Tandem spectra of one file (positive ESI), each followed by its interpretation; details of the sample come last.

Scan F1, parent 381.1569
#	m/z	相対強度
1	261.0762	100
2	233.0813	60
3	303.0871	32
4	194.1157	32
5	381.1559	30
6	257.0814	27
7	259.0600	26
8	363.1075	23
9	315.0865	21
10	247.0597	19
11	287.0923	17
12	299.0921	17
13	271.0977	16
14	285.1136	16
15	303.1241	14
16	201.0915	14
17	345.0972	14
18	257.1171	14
Ion formula probably C19H25O8+. A better scan would help confirm this. Eluted at 3.7 min.
Peaks: 201.0915 C13H13O2+ | 233.0813 C13H13O4+ | 247.0597 C13H11O5+ | 257.1171 C16H17O3+ | 261.0762 C14H13O5+ | 271.0977 C16H15O4+ | 285.1136 C17H17O4+ (loss of C2H8O4) | 287.0923 C16H15O5+ (loss of C3H10O3) | 299.0921 C17H15O5+ (loss of C2H10O3) | 303.0871 C16H15O6+ (loss of C3H10O2) | 303.1241 C17H19O5+ (loss of C2H6O3) | 315.0865 C17H15O6+ (loss of C2H10O2) | 381.1559 C19H25O8+ precursor

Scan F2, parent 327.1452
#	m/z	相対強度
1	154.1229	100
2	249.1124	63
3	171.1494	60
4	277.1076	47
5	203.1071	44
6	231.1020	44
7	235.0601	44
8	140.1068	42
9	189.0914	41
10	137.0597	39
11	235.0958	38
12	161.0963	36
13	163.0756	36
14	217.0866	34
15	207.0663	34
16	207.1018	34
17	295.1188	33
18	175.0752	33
Likely formula C16H22O7 ([M+H]+, ion C16H23O7+). A better scan would help confirm this. Eluted at 3.8 min.
Peaks: 137.0597 C8H9O2+ | 161.0963 C11H13O+ | 163.0756 C10H11O2+ | 175.0752 C11H11O2+ | 189.0914 C12H13O2+ | 203.1071 C13H15O2+ | 207.0663 C11H11O4+ | 207.1018 C12H15O3+ | 217.0866 C13H13O3+ | 231.1020 C14H15O3+ (loss of C2H8O4) | 235.0958 C13H15O4+ (loss of C3H8O3) | 249.1124 C14H17O4+ (loss of C2H6O3) | 277.1076 C15H17O5+ (loss of CH6O2) | 295.1188 C15H19O6+ (loss of CH4O)

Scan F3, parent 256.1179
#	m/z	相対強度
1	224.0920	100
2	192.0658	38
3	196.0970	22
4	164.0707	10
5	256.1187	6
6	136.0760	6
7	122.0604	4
Probably not a sample metabolite as such: calcium adduct ion, CaC9H23NO3Na+. Eluted at 3.4 min.

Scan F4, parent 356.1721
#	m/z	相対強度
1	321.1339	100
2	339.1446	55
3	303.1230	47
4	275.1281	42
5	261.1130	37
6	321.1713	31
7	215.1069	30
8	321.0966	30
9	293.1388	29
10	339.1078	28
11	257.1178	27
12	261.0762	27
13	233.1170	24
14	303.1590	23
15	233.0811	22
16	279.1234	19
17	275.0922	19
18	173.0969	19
Probably not a sample metabolite as such: calcium adduct ion, CaC13H32O8+. Eluted at 3.5 min.

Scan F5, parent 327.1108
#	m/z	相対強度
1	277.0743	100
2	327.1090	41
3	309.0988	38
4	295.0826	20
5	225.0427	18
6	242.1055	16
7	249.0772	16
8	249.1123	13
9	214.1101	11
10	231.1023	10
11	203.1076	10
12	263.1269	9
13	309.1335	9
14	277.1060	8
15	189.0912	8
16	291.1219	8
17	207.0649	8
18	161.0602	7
Likely formula C15H19ClN2O4 ([M+H]+, ion C15H20ClN2O4+). A better scan would help confirm this. Eluted at 3.4 min.
Peaks: 161.0602 C10H9O2+ | 189.0912 C12H13O2+ | 203.1076 C13H15O2+ | 207.0649 C11H11O4+ | 214.1101 C13H14N2O+• | 225.0427 C10H10ClN2O2+ | 231.1023 C14H15O3+ (loss of CH5ClN2O) | 242.1055 C14H14N2O2+• | 249.1123 C14H17O4+ (loss of CH3ClN2) | 263.1269 C15H19O4+ (loss of HClN2) | 277.0743 C14H14ClN2O2+ (loss of CH6O2) | 309.0988 C15H18ClN2O3+ (loss of H2O) | 327.1090 C15H20ClN2O4+ precursor

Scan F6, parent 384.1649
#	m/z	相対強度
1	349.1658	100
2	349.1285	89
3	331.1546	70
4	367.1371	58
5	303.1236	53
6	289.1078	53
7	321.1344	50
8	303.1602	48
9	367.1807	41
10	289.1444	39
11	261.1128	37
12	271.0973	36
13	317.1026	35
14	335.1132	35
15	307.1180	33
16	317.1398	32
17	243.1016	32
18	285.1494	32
Likely formula C18H22O8 ([M+NH4]+, ion C18H26NO8+). Eluted at 3.8 min.
Peaks: 243.1016 C15H15O3+ | 261.1128 C15H17O4+ | 271.0973 C16H15O4+ | 289.1078 C16H17O5+ (loss of C2H9NO3) | 289.1444 C17H21O4+ (loss of CH5NO4) | 303.1236 C17H19O5+ (loss of CH7NO3) | 307.1180 C16H19O6+ (loss of C2H7NO2) | 317.1026 C17H17O6+ (loss of CH9NO2) | 321.1344 C17H21O6+ (loss of CH5NO2) | 335.1132 C17H19O7+ (loss of CH7NO) | 349.1285 C18H21O7+ (loss of H2O + NH3) | 367.1371 C18H23O8+ (loss of NH3)

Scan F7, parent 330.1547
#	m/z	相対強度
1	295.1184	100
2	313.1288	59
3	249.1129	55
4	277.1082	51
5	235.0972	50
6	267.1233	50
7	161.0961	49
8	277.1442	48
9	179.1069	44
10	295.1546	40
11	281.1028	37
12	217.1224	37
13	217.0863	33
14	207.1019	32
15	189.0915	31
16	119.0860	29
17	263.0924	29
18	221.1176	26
Likely formula C15H20O7 ([M+NH4]+, ion C15H24NO7+). A better scan would help confirm this. Eluted at 3.5 min.
Peaks: 119.0860 C9H11+ | 161.0961 C11H13O+ | 179.1069 C11H15O2+ | 189.0915 C12H13O2+ | 207.1019 C12H15O3+ | 217.0863 C13H13O3+ | 217.1224 C14H17O2+ | 221.1176 C13H17O3+ | 235.0972 C13H15O4+ (loss of C2H9NO3) | 249.1129 C14H17O4+ (loss of CH7NO3) | 263.0924 C14H15O5+ (loss of CH9NO2) | 267.1233 C14H19O5+ (loss of CH5NO2) | 277.1082 C15H17O5+ (loss of 2 H2O + NH3) | 281.1028 C14H17O6+ (loss of CH7NO) | 295.1184 C15H19O6+ (loss of H2O + NH3) | 313.1288 C15H21O7+ (loss of NH3)

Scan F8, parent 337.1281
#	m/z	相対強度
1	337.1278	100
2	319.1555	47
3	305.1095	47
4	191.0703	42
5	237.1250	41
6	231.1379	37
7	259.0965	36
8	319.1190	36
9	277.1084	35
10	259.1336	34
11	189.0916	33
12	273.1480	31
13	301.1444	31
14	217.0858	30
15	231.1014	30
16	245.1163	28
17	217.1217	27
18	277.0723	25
Ion formula C17H21O7+; adduct and structure open. A better scan would help confirm this. Eluted at 3.8 min.
Peaks: 189.0916 C12H13O2+ | 191.0703 C11H11O3+ | 217.0858 C13H13O3+ | 217.1217 C14H17O2+ | 231.1014 C14H15O3+ | 231.1379 C15H19O2+ | 245.1163 C15H17O3+ (loss of C2H4O4) | 259.0965 C15H15O4+ (loss of C2H6O3) | 259.1336 C16H19O3+ (loss of CH2O4) | 277.0723 C14H13O6+ (loss of C3H8O) | 277.1084 C15H17O5+ (loss of C2H4O2) | 319.1190 C17H19O6+ (loss of H2O) | 337.1278 C17H21O7+ precursor

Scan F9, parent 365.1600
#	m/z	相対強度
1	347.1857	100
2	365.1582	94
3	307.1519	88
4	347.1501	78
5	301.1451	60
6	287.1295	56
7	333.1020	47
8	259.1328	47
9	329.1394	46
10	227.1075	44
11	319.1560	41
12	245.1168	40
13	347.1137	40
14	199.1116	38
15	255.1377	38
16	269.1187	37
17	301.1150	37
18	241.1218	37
Likely formula C19H24O7 ([M+H]+, ion C19H25O7+). A better scan would help confirm this. Eluted at 3.7 min.
Peaks: 199.1116 C14H15O+ | 227.1075 C15H15O2+ | 241.1218 C16H17O2+ | 245.1168 C15H17O3+ | 255.1377 C17H19O2+ | 259.1328 C16H19O3+ | 269.1187 C17H17O3+ (loss of C2H8O4) | 287.1295 C17H19O4+ (loss of C2H6O3) | 301.1451 C18H21O4+ (loss of CH2O2 + H2O) | 319.1560 C18H23O5+ (loss of CH2O2) | 329.1394 C19H21O5+ (loss of 2 H2O) | 347.1501 C19H23O6+ (loss of H2O) | 365.1582 C19H25O7+ precursor

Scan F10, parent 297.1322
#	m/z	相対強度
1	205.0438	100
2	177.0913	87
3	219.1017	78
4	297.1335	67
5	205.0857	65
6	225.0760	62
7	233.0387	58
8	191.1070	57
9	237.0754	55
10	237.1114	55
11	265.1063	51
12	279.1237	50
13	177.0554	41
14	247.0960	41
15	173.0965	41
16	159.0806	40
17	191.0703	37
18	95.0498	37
Likely formula C15H20O6 ([M+H]+, ion C15H21O6+). Eluted at 3.8 min.
Peaks: 95.0498 C6H7O+ | 159.0806 C11H11O+ | 173.0965 C12H13O+ | 177.0554 C10H9O3+ | 177.0913 C11H13O2+ | 191.0703 C11H11O3+ | 191.1070 C12H15O2+ | 205.0857 C12H13O3+ (loss of C3H8O3) | 219.1017 C13H15O3+ (loss of C2H6O3) | 225.0760 C11H13O5+ (loss of C4H8O) | 237.0754 C12H13O5+ (loss of C3H8O) | 237.1114 C13H17O4+ (loss of C2H4O2) | 247.0960 C14H15O4+ (loss of CH6O2) | 265.1063 C14H17O5+ (loss of CH4O) | 279.1237 C15H19O5+ (loss of H2O) | 297.1335 C15H21O6+ precursor

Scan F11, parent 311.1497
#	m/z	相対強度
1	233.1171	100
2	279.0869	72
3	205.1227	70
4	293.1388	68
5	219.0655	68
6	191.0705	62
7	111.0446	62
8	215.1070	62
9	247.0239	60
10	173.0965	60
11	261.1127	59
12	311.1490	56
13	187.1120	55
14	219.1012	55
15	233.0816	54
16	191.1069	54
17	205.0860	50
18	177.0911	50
Likely formula C16H22O6 ([M+H]+, ion C16H23O6+). Eluted at 3.9 min.
Peaks: 111.0446 C6H7O2+ | 173.0965 C12H13O+ | 177.0911 C11H13O2+ | 187.1120 C13H15O+ | 191.0705 C11H11O3+ | 191.1069 C12H15O2+ | 205.0860 C12H13O3+ | 205.1227 C13H17O2+ | 215.1070 C14H15O2+ (loss of C2H8O4) | 219.1012 C13H15O3+ (loss of C3H8O3) | 233.0816 C13H13O4+ (loss of C3H10O2) | 233.1171 C14H17O3+ (loss of C2H6O3) | 261.1127 C15H17O4+ (loss of CH6O2) | 293.1388 C16H21O5+ (loss of H2O) | 311.1490 C16H23O6+ precursor

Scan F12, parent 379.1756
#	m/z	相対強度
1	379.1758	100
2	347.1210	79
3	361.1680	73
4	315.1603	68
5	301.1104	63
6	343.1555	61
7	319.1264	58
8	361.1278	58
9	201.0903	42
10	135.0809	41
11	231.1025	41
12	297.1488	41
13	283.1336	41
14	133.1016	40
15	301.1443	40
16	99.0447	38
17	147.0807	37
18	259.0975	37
Likely formula C20H26O7 ([M+H]+, ion C20H27O7+). Eluted at 3.8 min.
Peaks: 99.0447 C5H7O2+ | 133.1016 C10H13+ | 135.0809 C9H11O+ | 147.0807 C10H11O+ | 201.0903 C13H13O2+ | 231.1025 C14H15O3+ | 259.0975 C15H15O4+ | 283.1336 C18H19O3+ (loss of C2H8O4) | 297.1488 C19H21O3+ (loss of CH6O4) | 301.1104 C17H17O5+ (loss of C3H10O2) | 301.1443 C18H21O4+ (loss of C2H6O3) | 315.1603 C19H23O4+ (loss of CH2O2 + H2O) | 343.1555 C20H23O5+ (loss of 2 H2O) | 361.1680 C20H25O6+ (loss of H2O) | 379.1758 C20H27O7+ precursor

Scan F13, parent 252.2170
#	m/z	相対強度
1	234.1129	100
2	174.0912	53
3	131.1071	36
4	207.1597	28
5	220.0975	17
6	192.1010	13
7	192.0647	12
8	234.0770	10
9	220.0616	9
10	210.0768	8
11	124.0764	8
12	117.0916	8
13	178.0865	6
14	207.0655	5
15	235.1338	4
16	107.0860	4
Ion formula probably C12H30NO4+. A better scan would help confirm this. Much of the strong signal is not assigned to this ion. Eluted at 3.4 min.

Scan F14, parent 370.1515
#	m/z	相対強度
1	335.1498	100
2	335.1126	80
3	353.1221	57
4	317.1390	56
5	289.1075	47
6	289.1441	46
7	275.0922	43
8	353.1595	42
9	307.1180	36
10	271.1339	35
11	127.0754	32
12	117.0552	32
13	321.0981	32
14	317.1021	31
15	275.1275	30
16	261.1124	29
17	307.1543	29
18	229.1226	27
Likely formula C17H20O8 ([M+NH4]+, ion C17H24NO8+). Eluted at 3.4 min.
Peaks: 117.0552 C5H9O3+ | 127.0754 C7H11O2+ | 229.1226 C15H17O2+ | 261.1124 C15H17O4+ | 275.0922 C15H15O5+ (loss of C2H9NO3) | 275.1275 C16H19O4+ (loss of CH5NO4) | 289.1075 C16H17O5+ (loss of CH7NO3) | 307.1180 C16H19O6+ (loss of CH5NO2) | 317.1021 C17H17O6+ (loss of 2 H2O + NH3) | 321.0981 C16H17O7+ (loss of CH7NO) | 335.1126 C17H19O7+ (loss of H2O + NH3) | 353.1221 C17H21O8+ (loss of NH3)

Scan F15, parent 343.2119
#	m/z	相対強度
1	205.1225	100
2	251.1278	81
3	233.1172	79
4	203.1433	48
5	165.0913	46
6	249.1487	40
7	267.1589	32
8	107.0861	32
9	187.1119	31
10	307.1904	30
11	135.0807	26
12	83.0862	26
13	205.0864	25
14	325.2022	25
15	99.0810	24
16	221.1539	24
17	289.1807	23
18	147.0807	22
Ion formula probably C18H31O6+. Eluted at 3.8 min.
Peaks: 83.0862 C6H11+ | 99.0810 C6H11O+ | 107.0861 C8H11+ | 135.0807 C9H11O+ | 147.0807 C10H11O+ | 165.0913 C10H13O2+ | 187.1119 C13H15O+ | 221.1539 C14H21O2+ | 249.1487 C15H21O3+ (loss of C3H10O3) | 267.1589 C15H23O4+ (loss of C3H8O2) | 289.1807 C18H25O3+ (loss of 3 H2O) | 307.1904 C18H27O4+ (loss of 2 H2O) | 325.2022 C18H29O5+ (loss of H2O)

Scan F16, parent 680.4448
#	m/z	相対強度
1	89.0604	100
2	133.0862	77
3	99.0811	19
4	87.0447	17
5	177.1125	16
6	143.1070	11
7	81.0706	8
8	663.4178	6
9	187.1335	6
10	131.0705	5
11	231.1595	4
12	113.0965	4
[M+NH4]+ of C30H62O15; a weak lead is OCCOCCOCCOCCOCCOCCOCCCCOCCOCCOCCOCCOCCOCCOCCO or something close to it. Class: Organooxygen compounds. Eluted at 3.6 min.
Possible structures for C30H62O15 [M+NH4]+ (probability): CCOCCOCCOCCOCCOCCOCCOCCOCCOCCOCCOCCOCCOCCOCCO, p=0.30 | OCCOCCOCCOCCOCCOCCOCCCCOCCOCCOCCOCCOCCOCCOCCO, p=0.17 | not listed, p=0.53
Peaks: 81.0706 C6H9+ | 87.0447 C4H7O2+ | 89.0604 C4H9O2+ | 99.0811 C6H11O+ | 113.0965 C7H13O+ | 131.0705 C6H11O3+ | 133.0862 C6H13O3+ | 143.1070 C8H15O2+ | 177.1125 C8H17O4+ | 187.1335 C10H19O3+ | 231.1595 C12H23O4+ | 663.4178 C30H63O15+ (loss of NH3)

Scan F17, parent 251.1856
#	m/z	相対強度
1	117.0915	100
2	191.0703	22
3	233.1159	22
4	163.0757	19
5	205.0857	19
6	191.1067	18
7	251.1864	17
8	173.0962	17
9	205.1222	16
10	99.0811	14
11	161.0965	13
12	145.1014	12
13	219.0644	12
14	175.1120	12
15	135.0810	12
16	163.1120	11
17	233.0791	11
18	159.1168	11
Ion formula C12H27O5+; adduct and structure open. A better scan would help confirm this. Eluted at 3.4 min.

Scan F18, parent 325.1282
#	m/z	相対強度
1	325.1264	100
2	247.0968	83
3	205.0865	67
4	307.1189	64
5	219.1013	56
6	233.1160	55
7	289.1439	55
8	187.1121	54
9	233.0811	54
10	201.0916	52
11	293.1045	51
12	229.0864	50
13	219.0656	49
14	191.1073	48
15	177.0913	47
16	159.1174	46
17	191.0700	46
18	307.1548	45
Likely metal adduct ion. Eluted at 3.6 min.

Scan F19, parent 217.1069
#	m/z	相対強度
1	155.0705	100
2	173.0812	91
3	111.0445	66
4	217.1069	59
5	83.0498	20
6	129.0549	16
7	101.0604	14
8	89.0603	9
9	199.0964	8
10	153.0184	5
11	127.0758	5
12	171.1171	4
[M+H]+ of C10H16O5; best candidate, uncertain: Lactone G (AA-DEG), O=C1CCCCC(=O)OCCOCCO1. Eluted at 3.5 min.
Possible structures for C10H16O5 [M+H]+ (probability): Lactone G (AA-DEG), O=C1CCCCC(=O)OCCOCCO1, p=0.61 | not listed, p=0.39
Peaks: 83.0498 C5H7O+ | 89.0603 C4H9O2+ | 101.0604 C5H9O2+ | 111.0445 C6H7O2+ | 127.0758 C7H11O2+ (loss of C3H6O3) | 129.0549 C6H9O3+ (loss of C4H8O2) | 155.0705 C8H11O3+ (loss of C2H6O2) | 173.0812 C8H13O4+ (loss of C2H4O) | 199.0964 C10H15O4+ (loss of H2O) | 217.1069 C10H17O5+ precursor

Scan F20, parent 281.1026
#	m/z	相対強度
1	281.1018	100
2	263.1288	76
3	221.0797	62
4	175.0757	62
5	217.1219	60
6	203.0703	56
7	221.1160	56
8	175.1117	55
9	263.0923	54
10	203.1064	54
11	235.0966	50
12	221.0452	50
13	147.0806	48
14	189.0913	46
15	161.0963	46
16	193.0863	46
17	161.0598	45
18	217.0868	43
Ion formula C14H17O6+; adduct and structure open. Eluted at 3.4 min.
Peaks: 147.0806 C10H11O+ | 161.0598 C10H9O2+ | 161.0963 C11H13O+ | 175.0757 C11H11O2+ | 175.1117 C12H15O+ | 189.0913 C12H13O2+ (loss of C2H4O4) | 193.0863 C11H13O3+ (loss of C3H4O3) | 203.0703 C12H11O3+ (loss of C2H6O3) | 203.1064 C13H15O2+ (loss of CH2O4) | 217.0868 C13H13O3+ (loss of CH2O2 + H2O) | 221.0452 C11H9O5+ (loss of C3H8O) | 235.0966 C13H15O4+ (loss of CH2O2) | 263.0923 C14H15O5+ (loss of H2O) | 281.1018 C14H17O6+ precursor

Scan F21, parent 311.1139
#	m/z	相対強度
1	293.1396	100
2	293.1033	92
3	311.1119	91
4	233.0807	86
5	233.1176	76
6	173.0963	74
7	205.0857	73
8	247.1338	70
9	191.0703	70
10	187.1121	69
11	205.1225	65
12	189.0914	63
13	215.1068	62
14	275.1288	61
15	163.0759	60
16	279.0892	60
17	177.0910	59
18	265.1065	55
Ion formula probably C15H19O7+. This ion alone may not settle the call. Eluted at 3.4 min.
Peaks: 163.0759 C10H11O2+ | 173.0963 C12H13O+ | 177.0910 C11H13O2+ | 187.1121 C13H15O+ | 189.0914 C12H13O2+ | 191.0703 C11H11O3+ | 205.0857 C12H13O3+ | 205.1225 C13H17O2+ | 215.1068 C14H15O2+ (loss of CH4O5) | 233.0807 C13H13O4+ (loss of C2H6O3) | 233.1176 C14H17O3+ (loss of CH2O4) | 265.1065 C14H17O5+ (loss of CH2O2) | 279.0892 C14H15O6+ (loss of CH4O) | 293.1033 C15H17O6+ (loss of H2O) | 311.1119 C15H19O7+ precursor

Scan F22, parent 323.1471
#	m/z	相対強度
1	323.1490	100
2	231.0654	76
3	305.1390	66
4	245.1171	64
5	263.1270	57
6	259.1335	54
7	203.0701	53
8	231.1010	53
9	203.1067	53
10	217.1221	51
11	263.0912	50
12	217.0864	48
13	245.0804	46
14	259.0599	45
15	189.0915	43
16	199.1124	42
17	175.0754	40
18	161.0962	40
Ion formula probably C17H23O6+. Eluted at 3.8 min.
Peaks: 161.0962 C11H13O+ | 175.0754 C11H11O2+ | 189.0915 C12H13O2+ | 199.1124 C14H15O+ | 203.0701 C12H11O3+ | 203.1067 C13H15O2+ | 217.0864 C13H13O3+ | 217.1221 C14H17O2+ | 231.1010 C14H15O3+ (loss of C3H8O3) | 245.0804 C14H13O4+ (loss of C3H10O2) | 245.1171 C15H17O3+ (loss of C2H6O3) | 259.1335 C16H19O3+ (loss of CH2O2 + H2O) | 263.0912 C14H15O5+ (loss of C3H8O) | 263.1270 C15H19O4+ (loss of C2H4O2) | 305.1390 C17H21O5+ (loss of H2O) | 323.1490 C17H23O6+ precursor

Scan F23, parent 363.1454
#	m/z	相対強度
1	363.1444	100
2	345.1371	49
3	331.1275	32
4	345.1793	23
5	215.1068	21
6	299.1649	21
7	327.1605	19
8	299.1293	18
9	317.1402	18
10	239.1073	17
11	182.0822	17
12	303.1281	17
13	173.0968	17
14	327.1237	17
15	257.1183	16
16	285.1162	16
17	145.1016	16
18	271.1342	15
Likely formula C19H22O7 ([M+H]+, ion C19H23O7+). Eluted at 3.6 min.
Possible structures for C19H22O7 [M+H]+ (probability): Shinjulactone B, CC1=CC(=O)OC1C1(C)CC2OC(=O)CC3C(C)C(=O)C(O)=C1C23CO, p=0.12 | Nagilactone C, CC(C)c1oc(=O)cc2c1C(O)C1OC(=O)C3(C)C(O)C4OC4C2(C)C13, p=0.08 | not listed, p=0.80
Peaks: 145.1016 C11H13+ | 173.0968 C12H13O+ | 215.1068 C14H15O2+ | 239.1073 C16H15O2+ | 257.1183 C16H17O3+ | 271.1342 C17H19O3+ (loss of C2H4O4) | 299.1293 C18H19O4+ (loss of CH2O2 + H2O) | 317.1402 C18H21O5+ (loss of CH2O2) | 327.1237 C19H19O5+ (loss of 2 H2O) | 345.1371 C19H21O6+ (loss of H2O) | 363.1444 C19H23O7+ precursor

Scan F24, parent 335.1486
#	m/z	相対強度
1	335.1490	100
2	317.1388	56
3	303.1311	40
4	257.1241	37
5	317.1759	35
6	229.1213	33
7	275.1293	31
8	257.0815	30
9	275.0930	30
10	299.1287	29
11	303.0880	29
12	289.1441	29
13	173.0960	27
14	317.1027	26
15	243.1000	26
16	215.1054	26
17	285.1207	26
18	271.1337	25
Ion formula probably C18H23O6+. Eluted at 3.8 min.
Peaks: 173.0960 C12H13O+ | 229.1213 C15H17O2+ | 257.0815 C15H13O4+ (loss of C3H10O2) | 271.1337 C17H19O3+ (loss of CH2O2 + H2O) | 275.0930 C15H15O5+ (loss of C3H8O) | 275.1293 C16H19O4+ (loss of C2H4O2) | 289.1441 C17H21O4+ (loss of CH2O2) | 299.1287 C18H19O4+ (loss of 2 H2O) | 317.1388 C18H21O5+ (loss of H2O) | 335.1490 C18H23O6+ precursor

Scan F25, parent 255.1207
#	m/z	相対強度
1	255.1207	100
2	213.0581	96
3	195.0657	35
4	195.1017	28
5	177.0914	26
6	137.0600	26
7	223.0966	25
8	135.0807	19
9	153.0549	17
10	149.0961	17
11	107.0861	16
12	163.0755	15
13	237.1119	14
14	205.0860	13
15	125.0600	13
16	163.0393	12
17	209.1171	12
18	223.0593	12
Mass differences fit H2O to 237.1119, CH2O2 to 209.1171. Eluted at 3.8 min.

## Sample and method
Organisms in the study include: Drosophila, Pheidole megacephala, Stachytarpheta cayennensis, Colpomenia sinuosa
MS platform: Q Exactive
Run details: material: seawater dissolved organic matter; extract: methanol (100%); latitude and longitude as deposited: 21.62 N, 158.01 W; method: C18 reverse phase, positive mode, Q Exactive
Dataset: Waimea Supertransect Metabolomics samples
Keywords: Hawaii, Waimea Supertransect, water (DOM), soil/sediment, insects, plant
